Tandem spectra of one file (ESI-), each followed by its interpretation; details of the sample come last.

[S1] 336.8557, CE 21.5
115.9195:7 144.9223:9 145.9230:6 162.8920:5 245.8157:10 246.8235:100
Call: Reads as inorganic or metal-containing ion. This scan alone may not settle the call. Estimated probability 0.78. Eluted at 38.7 min.

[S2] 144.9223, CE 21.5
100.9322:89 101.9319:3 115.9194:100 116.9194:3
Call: Reads as inorganic or metal-containing ion. Estimated probability 0.80. Eluted at 38.7 min.

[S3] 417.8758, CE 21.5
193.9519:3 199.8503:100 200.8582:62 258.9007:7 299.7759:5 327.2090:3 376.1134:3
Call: Reads as inorganic or metal-containing ion. Estimated probability 0.80. Eluted at 38.7 min.

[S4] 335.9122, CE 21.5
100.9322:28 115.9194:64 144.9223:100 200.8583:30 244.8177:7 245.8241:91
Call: Reads as inorganic or metal-containing ion. Estimated probability 0.80. Eluted at 38.7 min.

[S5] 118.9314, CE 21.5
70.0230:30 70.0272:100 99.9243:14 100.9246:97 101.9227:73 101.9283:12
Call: Reads as inorganic or metal-containing ion. Estimated probability 0.80. The spectrum may be mixed. Eluted at 38.7 min.

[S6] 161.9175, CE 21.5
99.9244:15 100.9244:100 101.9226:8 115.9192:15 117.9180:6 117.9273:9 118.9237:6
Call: Reads as inorganic or metal-containing ion. Estimated probability 0.80. The spectrum may be mixed. Eluted at 38.6 min.

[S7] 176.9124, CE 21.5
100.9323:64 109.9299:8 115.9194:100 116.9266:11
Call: Reads as inorganic or metal-containing ion. This scan alone may not settle the call. Estimated probability 0.78. Eluted at 38.7 min.

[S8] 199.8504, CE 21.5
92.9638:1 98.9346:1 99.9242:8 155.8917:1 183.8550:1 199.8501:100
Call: Reads as inorganic or metal-containing ion. Estimated probability 0.65. Eluted at 38.7 min.

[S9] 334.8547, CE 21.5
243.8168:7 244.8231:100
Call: Reads as inorganic or metal-containing ion. This scan alone may not settle the call. Estimated probability 0.78. Eluted at 38.7 min.

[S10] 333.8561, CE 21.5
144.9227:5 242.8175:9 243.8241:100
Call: Reads as inorganic or metal-containing ion. This scan alone may not settle the call. Estimated probability 0.78. Eluted at 38.7 min.

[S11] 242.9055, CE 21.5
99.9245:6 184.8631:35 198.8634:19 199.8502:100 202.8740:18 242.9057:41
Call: Reads as inorganic or metal-containing ion. Estimated probability 0.80. Eluted at 38.7 min.

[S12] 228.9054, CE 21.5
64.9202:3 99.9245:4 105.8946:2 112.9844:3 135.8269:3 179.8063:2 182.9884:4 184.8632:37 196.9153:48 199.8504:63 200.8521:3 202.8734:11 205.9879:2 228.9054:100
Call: Reads as inorganic or metal-containing ion. Estimated probability 0.80. The spectrum may be mixed. Eluted at 38.7 min.

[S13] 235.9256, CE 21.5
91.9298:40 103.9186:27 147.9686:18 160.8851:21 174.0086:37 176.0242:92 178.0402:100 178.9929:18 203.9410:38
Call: Reads as inorganic or metal-containing ion. This scan alone may not settle the call. Estimated probability 0.78. The spectrum may be mixed. Eluted at 38.7 min.

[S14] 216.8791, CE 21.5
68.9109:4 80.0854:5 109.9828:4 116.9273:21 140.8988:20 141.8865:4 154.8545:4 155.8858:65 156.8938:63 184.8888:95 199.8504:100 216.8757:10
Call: Reads as inorganic or metal-containing ion. Estimated probability 0.80. The spectrum may be mixed. Eluted at 38.7 min.

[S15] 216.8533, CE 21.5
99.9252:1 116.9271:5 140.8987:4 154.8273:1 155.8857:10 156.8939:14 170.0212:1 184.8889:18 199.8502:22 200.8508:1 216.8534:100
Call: Reads as inorganic or metal-containing ion. Estimated probability 0.80. Eluted at 38.7 min.

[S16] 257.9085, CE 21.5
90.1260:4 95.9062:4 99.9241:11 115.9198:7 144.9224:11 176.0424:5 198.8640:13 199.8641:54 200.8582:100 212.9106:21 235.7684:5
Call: Reads as inorganic or metal-containing ion. Estimated probability 0.80. Eluted at 38.7 min.

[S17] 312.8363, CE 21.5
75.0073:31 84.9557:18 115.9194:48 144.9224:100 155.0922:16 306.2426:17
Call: Reads as inorganic or metal-containing ion. Estimated probability 0.80. Eluted at 38.7 min.

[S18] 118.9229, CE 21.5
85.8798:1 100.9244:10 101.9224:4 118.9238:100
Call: Reads as inorganic or metal-containing ion. This scan alone may not settle the call. Estimated probability 0.78. The spectrum may be mixed. Eluted at 38.6 min.

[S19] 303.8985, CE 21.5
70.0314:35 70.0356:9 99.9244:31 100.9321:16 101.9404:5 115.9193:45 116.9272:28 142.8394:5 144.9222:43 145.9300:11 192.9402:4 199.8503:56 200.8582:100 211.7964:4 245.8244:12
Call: Reads as inorganic or metal-containing ion. Estimated probability 0.80. Eluted at 38.7 min.

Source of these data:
Organism: Solanum lycopersicum
Mass spectrometer: Thermo Q Exactive Plus Orbitrap
Study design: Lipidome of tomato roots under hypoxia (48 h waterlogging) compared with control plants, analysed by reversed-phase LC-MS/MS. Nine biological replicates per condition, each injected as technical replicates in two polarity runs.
Method: C30 reversed phase, negative mode
Extract: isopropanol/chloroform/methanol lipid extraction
Treatment: hypoxia (48 h waterlogging)
Material: roots
Strain: Moneymaker
Study: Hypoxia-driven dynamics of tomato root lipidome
